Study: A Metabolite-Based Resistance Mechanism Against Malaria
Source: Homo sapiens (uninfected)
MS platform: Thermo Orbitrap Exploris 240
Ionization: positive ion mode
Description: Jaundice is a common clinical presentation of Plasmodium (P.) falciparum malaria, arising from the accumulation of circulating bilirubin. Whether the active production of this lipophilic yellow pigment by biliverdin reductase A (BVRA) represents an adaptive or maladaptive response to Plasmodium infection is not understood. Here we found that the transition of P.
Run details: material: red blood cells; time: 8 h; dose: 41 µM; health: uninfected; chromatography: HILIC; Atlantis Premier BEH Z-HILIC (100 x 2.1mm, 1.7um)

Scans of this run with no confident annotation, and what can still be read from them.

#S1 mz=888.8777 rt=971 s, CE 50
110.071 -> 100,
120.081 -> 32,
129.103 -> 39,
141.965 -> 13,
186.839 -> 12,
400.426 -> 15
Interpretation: Low-mass fragments fit 129.103 C6H13N2O+, 120.081 C8H10N+, 110.071 C5H8N3+. Often a marker: 120.081 (phenylalanine immonium), 110.071 (histidine immonium); isomers are possible. The spectrum may be mixed.

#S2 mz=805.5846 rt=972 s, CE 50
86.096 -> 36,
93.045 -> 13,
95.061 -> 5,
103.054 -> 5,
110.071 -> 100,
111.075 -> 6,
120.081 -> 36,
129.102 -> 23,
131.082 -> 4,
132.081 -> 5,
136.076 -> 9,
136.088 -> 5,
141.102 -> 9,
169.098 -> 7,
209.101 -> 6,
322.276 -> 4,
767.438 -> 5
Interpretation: Low-mass fragments fit 141.102 C7H13N2O+, 136.076 C8H10NO+, 129.102 C6H13N2O+, 120.081 C8H10N+, 110.071 C5H8N3+, 103.054 C8H7+, 93.045 C5H5N2+, 86.096 C5H12N+. Often a marker: 120.081 (phenylalanine immonium), 110.071 (histidine immonium), 86.096 (leucine or isoleucine immonium); isomers are possible. The spectrum may be mixed.

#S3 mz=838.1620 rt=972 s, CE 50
110.071 -> 100 [C5H8N3+],
120.081 -> 48 [C8H10N+],
168.137 -> 47,
679.538 -> 45,
686.910 -> 46
Interpretation: Best ion formula, uncertain: C25H43N7O17P3S+. A better scan would help confirm this. Estimated probability 0.72.

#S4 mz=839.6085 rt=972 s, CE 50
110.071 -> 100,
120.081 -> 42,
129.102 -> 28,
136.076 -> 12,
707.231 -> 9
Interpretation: Low-mass fragments fit 136.076 C8H10NO+, 129.102 C6H13N2O+, 120.081 C8H10N+, 110.071 C5H8N3+. Often a marker: 120.081 (phenylalanine immonium), 110.071 (histidine immonium); isomers are possible. The spectrum may be mixed.

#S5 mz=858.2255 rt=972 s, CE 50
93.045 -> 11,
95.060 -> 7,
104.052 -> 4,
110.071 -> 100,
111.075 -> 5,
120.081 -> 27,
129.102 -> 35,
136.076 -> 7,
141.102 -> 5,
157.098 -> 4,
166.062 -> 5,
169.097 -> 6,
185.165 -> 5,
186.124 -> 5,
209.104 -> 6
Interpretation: Low-mass fragments fit 169.097 C8H13N2O2+, 136.076 C8H10NO+, 129.102 C6H13N2O+, 120.081 C8H10N+, 110.071 C5H8N3+, 95.060 C5H7N2+, 93.045 C5H5N2+. Often a marker: 120.081 (phenylalanine immonium), 110.071 (histidine immonium); isomers are possible. The spectrum may be mixed.

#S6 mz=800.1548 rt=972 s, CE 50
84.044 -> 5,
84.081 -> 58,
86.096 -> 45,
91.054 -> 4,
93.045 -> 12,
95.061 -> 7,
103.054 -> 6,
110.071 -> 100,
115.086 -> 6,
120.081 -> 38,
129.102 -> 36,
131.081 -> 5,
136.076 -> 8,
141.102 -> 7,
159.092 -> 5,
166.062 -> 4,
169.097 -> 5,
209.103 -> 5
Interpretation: Low-mass fragments fit 169.097 C8H13N2O2+, 141.102 C7H13N2O+, 136.076 C8H10NO+, 129.102 C6H13N2O+, 120.081 C8H10N+, 115.086 C5H11N2O+, 110.071 C5H8N3+, 103.054 C8H7+, 95.061 C5H7N2+, 93.045 C5H5N2+, 86.096 C5H12N+, 84.081 C5H10N+. Often a marker: 120.081 (phenylalanine immonium), 110.071 (histidine immonium), 86.096 (leucine or isoleucine immonium); isomers are possible. The spectrum may be mixed.

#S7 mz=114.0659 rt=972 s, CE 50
40.012 -> 4,
44.049 -> 99 [C2H6N+ loss of C2H2N2O],
86.072 -> 7 [C3H8N3+ loss of CO],
88.957 -> 4,
114.066 -> 100 [C4H8N3O+ precursor]
Interpretation: C4H8N3O+; most likely C4H7N3O as [M+H]+. No structure assigned. Estimated probability 0.86.
Candidates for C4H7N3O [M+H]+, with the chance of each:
0.30 Creatinine, CN1CC(=O)NC1=N
0.70 other

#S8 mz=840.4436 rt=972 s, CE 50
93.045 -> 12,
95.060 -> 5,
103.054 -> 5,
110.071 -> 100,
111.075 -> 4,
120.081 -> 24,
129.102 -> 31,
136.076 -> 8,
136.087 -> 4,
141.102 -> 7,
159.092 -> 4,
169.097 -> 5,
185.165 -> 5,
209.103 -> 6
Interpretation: Reads as multiply charged ion. Another ion of the same compound would help confirm this. Estimated probability 0.90. The spectrum may be mixed.
